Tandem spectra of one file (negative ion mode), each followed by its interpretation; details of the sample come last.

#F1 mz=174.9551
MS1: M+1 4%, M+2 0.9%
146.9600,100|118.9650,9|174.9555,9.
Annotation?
Reads as inorganic or metal-containing ion. Eluted at 298 s. Energy setting: 30.

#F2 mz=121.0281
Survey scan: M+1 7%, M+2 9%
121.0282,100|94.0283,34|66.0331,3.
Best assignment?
Ion formula probably C7H5O2-. A better scan would help confirm this. Eluted at 298 s. Energy setting: 30.

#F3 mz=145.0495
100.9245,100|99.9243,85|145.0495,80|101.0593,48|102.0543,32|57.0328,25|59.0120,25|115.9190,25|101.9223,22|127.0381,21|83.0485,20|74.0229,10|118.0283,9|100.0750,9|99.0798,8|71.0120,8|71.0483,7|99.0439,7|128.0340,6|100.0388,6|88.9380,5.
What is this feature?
Ion formula probably C6H9O4-. A better scan would help confirm this. The spectrum may be mixed. Eluted at 298 s. Energy setting: 30.

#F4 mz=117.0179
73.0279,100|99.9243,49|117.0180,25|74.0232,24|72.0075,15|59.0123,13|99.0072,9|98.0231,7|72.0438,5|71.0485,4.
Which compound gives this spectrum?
Precursor loses CO2 to 73.0279. By mass alone: 73.0279 C3H5O2-, 72.0075 C2H2NO2-, 59.0123 C2H3O2-. No confident formula. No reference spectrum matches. The spectrum may be mixed. Eluted at 298 s. Energy setting: 30.

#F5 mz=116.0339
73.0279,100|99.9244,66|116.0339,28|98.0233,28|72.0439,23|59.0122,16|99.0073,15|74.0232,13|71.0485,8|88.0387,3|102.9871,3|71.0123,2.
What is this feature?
Precursor loses HNCO to 73.0279. By mass alone: 74.0232 C2H4NO2-, 73.0279 C3H5O2-, 72.0439 C3H6NO-, 59.0122 C2H3O2-. No confident formula. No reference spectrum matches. The spectrum may be mixed. Eluted at 299 s. Energy setting: 30.

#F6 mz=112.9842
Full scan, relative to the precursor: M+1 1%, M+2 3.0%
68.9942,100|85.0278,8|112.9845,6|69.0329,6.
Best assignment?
Likely Trifluoroacetic acid, O=C(O)C(F)(F)F (C2HF3O2, [M-H]-). Class: Carboxylic acids and derivatives. Eluted at 299 s. Energy setting: 30.
Chance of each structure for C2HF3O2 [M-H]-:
Trifluoroacetic acid, O=C(O)C(F)(F)F (82%)
other (18%)
Annotated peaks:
68.9942 CF3-
112.9845 precursor

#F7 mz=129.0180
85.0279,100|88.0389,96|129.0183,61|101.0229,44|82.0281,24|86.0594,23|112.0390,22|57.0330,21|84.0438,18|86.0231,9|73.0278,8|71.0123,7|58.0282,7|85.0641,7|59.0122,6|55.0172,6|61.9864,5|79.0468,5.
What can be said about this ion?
Composition C5H5O4-; not identified further. A better scan would help confirm this. The spectrum may be mixed. Eluted at 300 s. Energy setting: 30.

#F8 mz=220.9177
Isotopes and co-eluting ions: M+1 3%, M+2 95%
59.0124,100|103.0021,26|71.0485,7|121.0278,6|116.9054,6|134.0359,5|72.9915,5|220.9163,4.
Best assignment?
Ion formula probably C4H4Cl3O4-. Eluted at 300 s. Energy setting: 30.
Chance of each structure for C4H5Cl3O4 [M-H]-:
4,4,4-trichloro-2,3-dihydroxybutanoic acid, O=C(O)C(O)C(O)C(Cl)(Cl)Cl (45%)
other (55%)
Annotated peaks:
59.0124 C2H3O2-
72.9915 C2HO3-
103.0021 C3H3O4-
220.9163 precursor

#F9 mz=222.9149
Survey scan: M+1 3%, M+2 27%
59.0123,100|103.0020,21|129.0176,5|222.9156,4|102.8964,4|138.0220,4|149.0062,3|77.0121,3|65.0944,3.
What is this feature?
No confident formula. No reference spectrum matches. Eluted at 301 s. Energy setting: 30.

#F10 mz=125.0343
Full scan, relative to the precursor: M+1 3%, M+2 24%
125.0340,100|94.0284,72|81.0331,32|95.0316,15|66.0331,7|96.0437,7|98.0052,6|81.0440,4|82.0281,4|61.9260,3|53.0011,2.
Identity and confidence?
Likely formula C5H6N2O2 ([M-H]-, ion C5H5N2O2-). Eluted at 301 s. Energy setting: 30.

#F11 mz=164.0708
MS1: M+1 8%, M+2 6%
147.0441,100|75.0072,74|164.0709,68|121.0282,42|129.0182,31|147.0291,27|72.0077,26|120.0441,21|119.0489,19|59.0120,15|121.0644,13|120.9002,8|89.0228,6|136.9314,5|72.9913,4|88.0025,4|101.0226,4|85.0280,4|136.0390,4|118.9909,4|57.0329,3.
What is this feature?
[M-H]- of C9H11NO2; probably Phenylalanine, NC(Cc1ccccc1)C(=O)O or a near isomer. Class: Carboxylic acids and derivatives. Eluted at 301 s. Energy setting: 30.
Chance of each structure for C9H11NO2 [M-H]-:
Phenylalanine, NC(Cc1ccccc1)C(=O)O (48%)
other (52%)
Annotated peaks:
59.0120 C2H3O2-
72.0077 C2H2NO2-
85.0280 C4H5O2-
119.0489 C8H7O-
120.0441 C7H6NO-
121.0282 C7H5O2-
121.0644 C8H9O-
147.0441 C9H7O2-
164.0709 precursor

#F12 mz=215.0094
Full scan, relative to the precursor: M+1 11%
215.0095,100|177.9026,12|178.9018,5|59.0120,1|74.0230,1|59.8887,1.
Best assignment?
Reads as inorganic or metal-containing ion. Eluted at 303 s. Energy setting: 30.

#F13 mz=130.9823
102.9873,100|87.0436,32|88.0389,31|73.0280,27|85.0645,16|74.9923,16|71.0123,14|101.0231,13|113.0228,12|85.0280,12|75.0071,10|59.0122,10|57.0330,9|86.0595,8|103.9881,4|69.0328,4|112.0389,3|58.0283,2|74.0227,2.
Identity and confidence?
Precursor loses CO to 102.9873. No confident formula. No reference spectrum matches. The spectrum may be mixed. Eluted at 304 s. Energy setting: 30.

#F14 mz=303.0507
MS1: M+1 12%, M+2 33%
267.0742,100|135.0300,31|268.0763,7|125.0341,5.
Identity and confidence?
Precursor loses HCl to 267.0742. Formula candidates: C15H12ClN2O3-, score 0.11. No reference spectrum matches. Eluted at 304 s. Energy setting: 30.

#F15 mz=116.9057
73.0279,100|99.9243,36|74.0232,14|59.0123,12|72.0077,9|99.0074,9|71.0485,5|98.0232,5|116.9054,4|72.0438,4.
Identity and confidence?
No confident formula. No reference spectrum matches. The spectrum may be mixed. Eluted at 305 s. Energy setting: 30.

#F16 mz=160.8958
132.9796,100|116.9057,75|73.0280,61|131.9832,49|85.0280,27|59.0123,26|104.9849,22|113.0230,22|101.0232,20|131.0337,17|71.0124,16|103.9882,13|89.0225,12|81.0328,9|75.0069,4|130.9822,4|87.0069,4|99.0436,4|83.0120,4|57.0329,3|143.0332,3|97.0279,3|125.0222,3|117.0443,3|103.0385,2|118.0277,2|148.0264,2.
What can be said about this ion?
Composition C2Cl3O2-; not identified further. Some main peaks are unassigned, so the spectrum may be mixed. The spectrum may be mixed. Eluted at 305 s. Energy setting: 30.

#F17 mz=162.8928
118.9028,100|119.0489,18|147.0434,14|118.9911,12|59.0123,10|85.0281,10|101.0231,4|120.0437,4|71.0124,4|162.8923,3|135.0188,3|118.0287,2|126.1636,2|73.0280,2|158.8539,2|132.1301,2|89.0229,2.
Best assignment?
Ion formula probably C2Cl3O2-. The selected precursor is its M+2 isotope peak. The spectrum may be mixed. Eluted at 305 s. Energy setting: 30.

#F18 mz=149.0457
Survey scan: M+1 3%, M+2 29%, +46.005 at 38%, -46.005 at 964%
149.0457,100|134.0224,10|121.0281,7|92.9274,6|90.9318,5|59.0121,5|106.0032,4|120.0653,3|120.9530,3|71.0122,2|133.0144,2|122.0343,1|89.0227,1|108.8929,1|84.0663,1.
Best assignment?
Ion formula probably C6H5N4O-. Eluted at 306 s. Energy setting: 30.
Annotated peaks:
106.0032 C4N3O-
149.0457 precursor

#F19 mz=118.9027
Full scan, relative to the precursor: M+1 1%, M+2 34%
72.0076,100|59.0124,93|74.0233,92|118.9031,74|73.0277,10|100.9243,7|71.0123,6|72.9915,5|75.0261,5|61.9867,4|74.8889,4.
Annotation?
No confident formula. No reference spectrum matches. Eluted at 307 s. Energy setting: 30.

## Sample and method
Organism or sample type: Mus musculus
Instrument: Thermo Q Exactive Orbitrap
This injection: strain: C57BL/6; treatment: sham surgery; time: day 21 after surgery; method: negative mode; material: kidney
Project: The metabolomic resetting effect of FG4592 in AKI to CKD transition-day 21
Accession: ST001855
